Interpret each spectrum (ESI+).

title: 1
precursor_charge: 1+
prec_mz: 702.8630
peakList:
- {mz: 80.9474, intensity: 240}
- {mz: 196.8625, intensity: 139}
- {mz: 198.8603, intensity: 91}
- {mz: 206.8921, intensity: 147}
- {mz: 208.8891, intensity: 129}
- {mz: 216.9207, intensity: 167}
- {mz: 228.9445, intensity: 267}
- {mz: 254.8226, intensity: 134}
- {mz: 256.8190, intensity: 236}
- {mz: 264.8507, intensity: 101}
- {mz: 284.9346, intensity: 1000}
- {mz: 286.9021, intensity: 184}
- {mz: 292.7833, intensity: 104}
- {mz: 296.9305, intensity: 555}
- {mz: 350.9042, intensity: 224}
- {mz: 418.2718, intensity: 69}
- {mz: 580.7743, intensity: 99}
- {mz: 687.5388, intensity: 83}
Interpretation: Candidate ion formulas, none certain: C14H15BrCl2N2NaO20+ 0.71. The first would be C14H15BrCl2N2O20 as [M+Na]+. tR 35 s.

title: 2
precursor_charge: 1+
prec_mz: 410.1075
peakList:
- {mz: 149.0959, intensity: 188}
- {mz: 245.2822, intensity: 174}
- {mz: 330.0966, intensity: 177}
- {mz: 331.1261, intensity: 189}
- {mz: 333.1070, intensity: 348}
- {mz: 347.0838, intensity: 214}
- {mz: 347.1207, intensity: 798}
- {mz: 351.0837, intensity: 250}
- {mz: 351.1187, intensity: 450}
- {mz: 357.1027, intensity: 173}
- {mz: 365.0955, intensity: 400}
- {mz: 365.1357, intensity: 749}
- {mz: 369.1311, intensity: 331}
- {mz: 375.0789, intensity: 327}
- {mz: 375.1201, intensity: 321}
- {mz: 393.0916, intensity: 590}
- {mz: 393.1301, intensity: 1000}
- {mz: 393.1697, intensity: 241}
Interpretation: Fragments with one fitting formula: 149.0959 C10H13O+. tR 57 s.

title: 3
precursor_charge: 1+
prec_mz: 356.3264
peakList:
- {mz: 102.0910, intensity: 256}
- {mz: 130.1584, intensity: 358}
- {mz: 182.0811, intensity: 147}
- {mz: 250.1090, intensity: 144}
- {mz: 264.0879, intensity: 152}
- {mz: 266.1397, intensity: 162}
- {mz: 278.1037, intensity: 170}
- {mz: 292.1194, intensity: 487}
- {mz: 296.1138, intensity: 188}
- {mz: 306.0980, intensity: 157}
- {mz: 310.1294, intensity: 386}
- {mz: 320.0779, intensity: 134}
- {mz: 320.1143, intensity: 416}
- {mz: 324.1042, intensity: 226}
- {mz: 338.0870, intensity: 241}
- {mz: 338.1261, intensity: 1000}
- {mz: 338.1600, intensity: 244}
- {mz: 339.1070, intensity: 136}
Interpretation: Fragments with one fitting formula: 130.1584 C8H20N+, 102.0910 C5H12NO+. tR 160 s.

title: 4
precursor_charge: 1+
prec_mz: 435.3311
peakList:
- {mz: 114.0907, intensity: 165, annotation: "C6H12NO+"}
- {mz: 208.1798, intensity: 27, annotation: "C12H22N3+"}
- {mz: 209.1639, intensity: 189, annotation: "C12H21N2O+"}
- {mz: 210.1669, intensity: 29}
- {mz: 226.1903, intensity: 126, annotation: "C12H24N3O+"}
- {mz: 321.2634, intensity: 43, annotation: "C18H33N4O+"}
- {mz: 322.2472, intensity: 583, annotation: "C18H32N3O2+"}
- {mz: 323.2511, intensity: 135}
- {mz: 339.2739, intensity: 82, annotation: "C18H35N4O2+ loss of C6H8O"}
- {mz: 435.3308, intensity: 1000, annotation: "C24H43N4O3+ precursor"}
Interpretation: Tentative composition C24H43N4O3+. (p = 0.57). tR 238 s.

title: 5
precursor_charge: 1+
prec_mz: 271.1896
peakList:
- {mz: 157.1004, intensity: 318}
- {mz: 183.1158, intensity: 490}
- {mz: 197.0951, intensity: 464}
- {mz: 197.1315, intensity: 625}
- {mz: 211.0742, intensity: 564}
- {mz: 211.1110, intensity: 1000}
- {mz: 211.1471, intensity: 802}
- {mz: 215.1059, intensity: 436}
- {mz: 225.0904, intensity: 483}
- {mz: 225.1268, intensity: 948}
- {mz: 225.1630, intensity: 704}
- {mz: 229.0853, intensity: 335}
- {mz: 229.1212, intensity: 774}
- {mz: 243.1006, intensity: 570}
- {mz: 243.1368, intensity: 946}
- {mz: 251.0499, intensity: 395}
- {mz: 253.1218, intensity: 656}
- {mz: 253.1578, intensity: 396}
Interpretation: Ion formula C15H27O4+; adduct and structure open. A better scan would help confirm this. tR 411 s.

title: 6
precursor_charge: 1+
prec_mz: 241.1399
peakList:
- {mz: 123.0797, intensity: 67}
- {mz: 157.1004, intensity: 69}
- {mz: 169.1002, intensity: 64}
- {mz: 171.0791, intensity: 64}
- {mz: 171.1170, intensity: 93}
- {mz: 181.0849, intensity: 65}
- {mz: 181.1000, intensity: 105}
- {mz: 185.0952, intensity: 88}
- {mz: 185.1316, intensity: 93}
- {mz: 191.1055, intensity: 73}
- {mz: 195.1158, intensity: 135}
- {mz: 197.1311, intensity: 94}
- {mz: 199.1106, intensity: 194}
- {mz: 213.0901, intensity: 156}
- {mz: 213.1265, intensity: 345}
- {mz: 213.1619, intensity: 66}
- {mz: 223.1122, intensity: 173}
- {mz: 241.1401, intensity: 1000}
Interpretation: No confident match or formula. tR 423 s.

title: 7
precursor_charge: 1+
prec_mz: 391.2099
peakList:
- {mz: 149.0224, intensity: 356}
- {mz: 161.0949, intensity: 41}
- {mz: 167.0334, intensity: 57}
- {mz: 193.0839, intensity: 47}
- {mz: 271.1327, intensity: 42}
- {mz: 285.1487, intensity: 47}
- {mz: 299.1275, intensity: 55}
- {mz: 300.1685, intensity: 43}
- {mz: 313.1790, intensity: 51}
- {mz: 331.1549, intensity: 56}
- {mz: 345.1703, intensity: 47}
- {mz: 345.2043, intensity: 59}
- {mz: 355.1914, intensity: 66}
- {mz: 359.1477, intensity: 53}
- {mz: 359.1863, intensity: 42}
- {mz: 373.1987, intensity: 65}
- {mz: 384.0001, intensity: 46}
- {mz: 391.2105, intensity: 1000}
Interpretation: Ion formula C22H31O6+; adduct and structure open. tR 483 s.

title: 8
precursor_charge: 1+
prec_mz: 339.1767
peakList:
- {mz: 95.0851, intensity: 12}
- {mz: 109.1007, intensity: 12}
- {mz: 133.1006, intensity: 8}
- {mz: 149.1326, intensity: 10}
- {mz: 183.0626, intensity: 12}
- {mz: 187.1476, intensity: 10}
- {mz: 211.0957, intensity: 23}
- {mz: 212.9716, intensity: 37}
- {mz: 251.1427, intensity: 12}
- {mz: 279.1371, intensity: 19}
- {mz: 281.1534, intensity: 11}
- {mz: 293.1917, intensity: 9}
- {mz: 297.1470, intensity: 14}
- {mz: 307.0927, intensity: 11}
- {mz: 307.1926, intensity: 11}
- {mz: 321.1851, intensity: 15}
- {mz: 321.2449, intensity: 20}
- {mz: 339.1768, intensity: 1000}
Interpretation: Fragments with one fitting formula: 133.1006 C10H13+, 109.1007 C8H13+, 95.0851 C7H11+. tR 538 s.

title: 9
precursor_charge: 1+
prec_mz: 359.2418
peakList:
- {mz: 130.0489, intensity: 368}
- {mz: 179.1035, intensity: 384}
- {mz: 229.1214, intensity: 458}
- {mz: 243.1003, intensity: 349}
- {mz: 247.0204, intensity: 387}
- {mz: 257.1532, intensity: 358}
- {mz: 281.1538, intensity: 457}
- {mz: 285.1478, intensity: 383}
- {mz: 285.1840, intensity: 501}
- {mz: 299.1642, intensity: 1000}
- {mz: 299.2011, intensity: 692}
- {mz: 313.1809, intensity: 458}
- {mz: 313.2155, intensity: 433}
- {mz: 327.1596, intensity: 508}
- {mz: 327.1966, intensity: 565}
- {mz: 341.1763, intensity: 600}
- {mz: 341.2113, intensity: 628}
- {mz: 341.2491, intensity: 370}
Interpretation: Fragments with one fitting formula: 130.0489 C5H8NO3+. tR 561 s.

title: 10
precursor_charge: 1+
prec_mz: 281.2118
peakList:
- {mz: 115.0383, intensity: 641, annotation: "C5H7O3+"}
- {mz: 119.0848, intensity: 55, annotation: "C9H11+"}
- {mz: 133.1008, intensity: 80, annotation: "C10H13+"}
- {mz: 137.0952, intensity: 69, annotation: "C9H13O+"}
- {mz: 151.1109, intensity: 115, annotation: "C10H15O+"}
- {mz: 165.1266, intensity: 103, annotation: "C11H17O+"}
- {mz: 175.0744, intensity: 508}
- {mz: 179.1058, intensity: 356, annotation: "C11H15O2+"}
- {mz: 193.1212, intensity: 313, annotation: "C12H17O2+ loss of C5H12O"}
- {mz: 207.1364, intensity: 64, annotation: "C13H19O2+ loss of C4H10O"}
- {mz: 207.1731, intensity: 76, annotation: "C14H23O+ loss of C3H6O2"}
- {mz: 211.1315, intensity: 130, annotation: "C12H19O3+ loss of C5H10"}
- {mz: 221.1885, intensity: 145, annotation: "C15H25O+ loss of C2H4O2"}
- {mz: 225.1473, intensity: 171, annotation: "C13H21O3+ loss of C4H8"}
- {mz: 249.1837, intensity: 221, annotation: "C16H25O2+ loss of CH4O"}
- {mz: 263.1420, intensity: 692}
- {mz: 263.1974, intensity: 54}
- {mz: 281.2110, intensity: 1000, annotation: "C17H29O3+ precursor"}
Interpretation: Ion formula C17H29O3+; adduct and structure open. (p = 0.96). tR 566 s.

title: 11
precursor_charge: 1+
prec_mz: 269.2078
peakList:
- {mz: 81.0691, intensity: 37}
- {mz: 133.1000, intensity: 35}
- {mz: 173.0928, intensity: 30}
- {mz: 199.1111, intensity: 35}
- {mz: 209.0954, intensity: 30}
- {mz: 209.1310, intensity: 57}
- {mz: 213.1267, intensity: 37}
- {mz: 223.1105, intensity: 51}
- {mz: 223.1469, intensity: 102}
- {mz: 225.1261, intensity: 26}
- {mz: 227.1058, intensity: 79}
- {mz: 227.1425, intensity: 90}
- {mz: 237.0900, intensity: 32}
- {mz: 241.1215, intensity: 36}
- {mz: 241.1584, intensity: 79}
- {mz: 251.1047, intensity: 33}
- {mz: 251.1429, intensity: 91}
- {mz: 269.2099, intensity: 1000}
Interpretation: No annotation. tR 573 s.

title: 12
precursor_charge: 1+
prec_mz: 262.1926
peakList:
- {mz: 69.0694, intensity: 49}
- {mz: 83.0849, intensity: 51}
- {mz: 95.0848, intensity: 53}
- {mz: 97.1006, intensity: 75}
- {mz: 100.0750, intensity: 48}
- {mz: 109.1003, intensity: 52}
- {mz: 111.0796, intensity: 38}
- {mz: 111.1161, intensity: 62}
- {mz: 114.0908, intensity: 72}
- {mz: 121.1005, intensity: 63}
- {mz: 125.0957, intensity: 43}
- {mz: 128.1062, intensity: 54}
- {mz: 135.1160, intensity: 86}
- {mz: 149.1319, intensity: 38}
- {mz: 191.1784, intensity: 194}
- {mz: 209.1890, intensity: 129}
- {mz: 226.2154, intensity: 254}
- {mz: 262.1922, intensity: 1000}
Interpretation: Losses from the precursor: HCl to 226.2154. Fragments with one fitting formula: 149.1319 C11H17+, 128.1062 C7H14NO+, 125.0957 C8H13O+, 121.1005 C9H13+, 114.0908 C6H12NO+, 111.1161 C8H15+, 111.0796 C7H11O+, 100.0750 C5H10NO+, 97.1006 C7H13+, 95.0848 C7H11+, 83.0849 C6H11+, 69.0694 C5H9+. tR 574 s.

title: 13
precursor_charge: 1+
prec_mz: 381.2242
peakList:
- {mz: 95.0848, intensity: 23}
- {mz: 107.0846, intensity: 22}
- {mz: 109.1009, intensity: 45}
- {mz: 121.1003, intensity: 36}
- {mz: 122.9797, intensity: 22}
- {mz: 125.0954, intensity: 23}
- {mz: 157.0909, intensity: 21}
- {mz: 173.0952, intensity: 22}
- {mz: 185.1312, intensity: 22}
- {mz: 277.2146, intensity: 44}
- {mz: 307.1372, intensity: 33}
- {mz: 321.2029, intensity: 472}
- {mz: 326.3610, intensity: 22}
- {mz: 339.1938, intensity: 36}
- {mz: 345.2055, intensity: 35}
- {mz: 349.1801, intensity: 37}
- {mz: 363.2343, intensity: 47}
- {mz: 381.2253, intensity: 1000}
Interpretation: Losses from the precursor: C2H4O2 to 321.2029. Fragments with one fitting formula: 121.1003 C9H13+, 109.1009 C8H13+. tR 582 s.

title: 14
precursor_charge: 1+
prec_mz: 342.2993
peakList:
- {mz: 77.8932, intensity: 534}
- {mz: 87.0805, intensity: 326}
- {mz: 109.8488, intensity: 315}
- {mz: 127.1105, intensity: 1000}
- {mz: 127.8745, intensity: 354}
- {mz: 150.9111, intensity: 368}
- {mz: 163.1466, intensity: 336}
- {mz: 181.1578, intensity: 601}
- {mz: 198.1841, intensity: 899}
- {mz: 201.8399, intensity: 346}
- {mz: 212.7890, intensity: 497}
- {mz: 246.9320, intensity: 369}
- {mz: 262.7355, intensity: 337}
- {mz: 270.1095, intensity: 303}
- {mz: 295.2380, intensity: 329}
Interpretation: Ion C20H40NO3+, likely [M+H]+ of C20H39NO3; structure open. tR 610 s.

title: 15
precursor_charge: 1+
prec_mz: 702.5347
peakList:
- {mz: 87.0434, intensity: 82, annotation: "C4H7O2+"}
- {mz: 89.0590, intensity: 923, annotation: "C4H9O2+"}
- {mz: 107.0696, intensity: 69, annotation: "C4H11O3+"}
- {mz: 130.0855, intensity: 85}
- {mz: 131.0695, intensity: 49, annotation: "C6H11O3+"}
- {mz: 133.0852, intensity: 1000, annotation: "C6H13O3+"}
- {mz: 177.1113, intensity: 225, annotation: "C8H17O4+"}
Interpretation: Tentative composition C35H76NO12+. (p = 0.58). tR 620 s.
Possible structures for C35H72O12 [M+NH4]+ (probability): CCCCCCCCCCCCCOCCOCCOCCOCCOCCOCCOCCOCCOCCOCCOCCO: 0.41 | none of these: 0.59

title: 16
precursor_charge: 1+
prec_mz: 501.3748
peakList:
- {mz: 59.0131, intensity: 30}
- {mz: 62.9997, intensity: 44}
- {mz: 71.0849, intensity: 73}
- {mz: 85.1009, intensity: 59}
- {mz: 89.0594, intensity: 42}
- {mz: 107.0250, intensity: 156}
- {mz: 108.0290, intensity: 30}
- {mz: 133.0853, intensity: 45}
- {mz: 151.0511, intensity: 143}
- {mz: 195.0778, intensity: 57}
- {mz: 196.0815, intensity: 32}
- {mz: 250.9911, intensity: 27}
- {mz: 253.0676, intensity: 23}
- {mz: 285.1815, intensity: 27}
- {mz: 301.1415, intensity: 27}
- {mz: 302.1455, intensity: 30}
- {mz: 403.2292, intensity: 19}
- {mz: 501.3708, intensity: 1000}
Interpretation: Ion formula C26H54NaO7+; adduct and structure open. This ion alone may not settle the call. tR 652 s.

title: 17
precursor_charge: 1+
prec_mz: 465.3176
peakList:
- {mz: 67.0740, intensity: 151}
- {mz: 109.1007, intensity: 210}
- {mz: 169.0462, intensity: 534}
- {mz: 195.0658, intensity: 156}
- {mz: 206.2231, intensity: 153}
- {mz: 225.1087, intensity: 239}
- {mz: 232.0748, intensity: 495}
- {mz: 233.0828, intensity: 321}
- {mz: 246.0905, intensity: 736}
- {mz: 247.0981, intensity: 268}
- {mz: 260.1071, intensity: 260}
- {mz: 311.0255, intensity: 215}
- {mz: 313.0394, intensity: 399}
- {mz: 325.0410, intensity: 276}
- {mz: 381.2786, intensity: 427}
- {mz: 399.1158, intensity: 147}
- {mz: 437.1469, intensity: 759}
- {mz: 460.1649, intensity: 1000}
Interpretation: Fragments with one fitting formula: 109.1007 C8H13+. tR 668 s.

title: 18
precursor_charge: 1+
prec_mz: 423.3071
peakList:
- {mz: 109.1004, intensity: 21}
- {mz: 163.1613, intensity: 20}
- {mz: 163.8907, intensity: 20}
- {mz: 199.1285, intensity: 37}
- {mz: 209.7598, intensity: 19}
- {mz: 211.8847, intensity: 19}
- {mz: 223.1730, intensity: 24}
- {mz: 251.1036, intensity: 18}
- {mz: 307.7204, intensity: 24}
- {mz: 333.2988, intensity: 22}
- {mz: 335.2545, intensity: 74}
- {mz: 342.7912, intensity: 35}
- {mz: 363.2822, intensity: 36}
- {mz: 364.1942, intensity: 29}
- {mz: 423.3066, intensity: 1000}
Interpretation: Tentative composition C23H44NaO5+. tR 675 s.

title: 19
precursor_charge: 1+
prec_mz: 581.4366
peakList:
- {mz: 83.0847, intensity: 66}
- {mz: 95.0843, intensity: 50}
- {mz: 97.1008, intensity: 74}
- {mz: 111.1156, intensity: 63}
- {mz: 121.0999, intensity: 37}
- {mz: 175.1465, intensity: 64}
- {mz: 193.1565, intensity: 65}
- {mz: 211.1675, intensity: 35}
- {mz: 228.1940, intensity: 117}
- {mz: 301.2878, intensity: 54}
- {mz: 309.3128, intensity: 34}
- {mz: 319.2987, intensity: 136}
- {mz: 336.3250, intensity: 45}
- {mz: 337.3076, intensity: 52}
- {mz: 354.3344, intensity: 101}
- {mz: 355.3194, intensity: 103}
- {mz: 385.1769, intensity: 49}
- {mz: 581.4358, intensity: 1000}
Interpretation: Fragments with one fitting formula: 97.1008 C7H13+, 83.0847 C6H11+. tR 766 s.

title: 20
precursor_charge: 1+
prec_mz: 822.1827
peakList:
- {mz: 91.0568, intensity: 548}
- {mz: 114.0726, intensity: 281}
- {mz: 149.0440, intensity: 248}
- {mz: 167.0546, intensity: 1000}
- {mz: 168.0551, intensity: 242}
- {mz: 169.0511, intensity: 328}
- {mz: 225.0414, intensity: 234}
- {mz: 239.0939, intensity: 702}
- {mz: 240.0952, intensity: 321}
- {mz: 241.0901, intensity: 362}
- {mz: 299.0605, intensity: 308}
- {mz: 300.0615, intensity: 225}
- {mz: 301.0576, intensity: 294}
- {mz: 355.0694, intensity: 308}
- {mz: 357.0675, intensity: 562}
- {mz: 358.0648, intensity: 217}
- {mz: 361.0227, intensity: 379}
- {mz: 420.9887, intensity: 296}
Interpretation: Fragments with one fitting formula: 149.0440 C5H9O5+. tR 832 s.

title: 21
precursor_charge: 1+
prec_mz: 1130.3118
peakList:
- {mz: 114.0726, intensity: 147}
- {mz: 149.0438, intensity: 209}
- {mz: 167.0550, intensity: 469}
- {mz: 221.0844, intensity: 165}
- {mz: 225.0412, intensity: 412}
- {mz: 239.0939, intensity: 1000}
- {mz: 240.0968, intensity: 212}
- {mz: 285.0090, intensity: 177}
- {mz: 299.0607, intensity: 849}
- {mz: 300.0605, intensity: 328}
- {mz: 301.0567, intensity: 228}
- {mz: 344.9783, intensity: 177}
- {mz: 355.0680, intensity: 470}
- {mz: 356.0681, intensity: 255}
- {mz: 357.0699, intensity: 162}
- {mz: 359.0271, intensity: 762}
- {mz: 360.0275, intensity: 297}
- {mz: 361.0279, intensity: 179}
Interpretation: Likely siloxane background ion. (p = 0.95). tR 832 s.

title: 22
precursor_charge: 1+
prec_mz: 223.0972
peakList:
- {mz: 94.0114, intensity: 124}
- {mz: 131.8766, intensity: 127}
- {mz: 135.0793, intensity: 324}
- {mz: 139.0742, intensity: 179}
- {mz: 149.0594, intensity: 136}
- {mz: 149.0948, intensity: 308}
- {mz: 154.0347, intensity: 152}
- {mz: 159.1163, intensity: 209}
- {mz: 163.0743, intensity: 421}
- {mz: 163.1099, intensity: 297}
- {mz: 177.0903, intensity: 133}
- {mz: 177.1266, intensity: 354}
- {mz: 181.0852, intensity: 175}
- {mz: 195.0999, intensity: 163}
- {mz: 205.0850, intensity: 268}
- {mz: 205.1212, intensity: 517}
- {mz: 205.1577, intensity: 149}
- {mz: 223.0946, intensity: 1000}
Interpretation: Losses from the precursor: C2H2O to 181.0852. Fragments with one fitting formula: 159.1163 C12H15+. tR 901 s.

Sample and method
Source given for the study: environmental samples
Instrument: Q Exactive
Study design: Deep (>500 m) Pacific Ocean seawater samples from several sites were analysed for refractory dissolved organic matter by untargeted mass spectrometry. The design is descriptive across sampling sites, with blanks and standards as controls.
Material: deep seawater dissolved organic matter
Setting: GOSHIP cruise, Pacific, deep water (>500 m)
Dataset: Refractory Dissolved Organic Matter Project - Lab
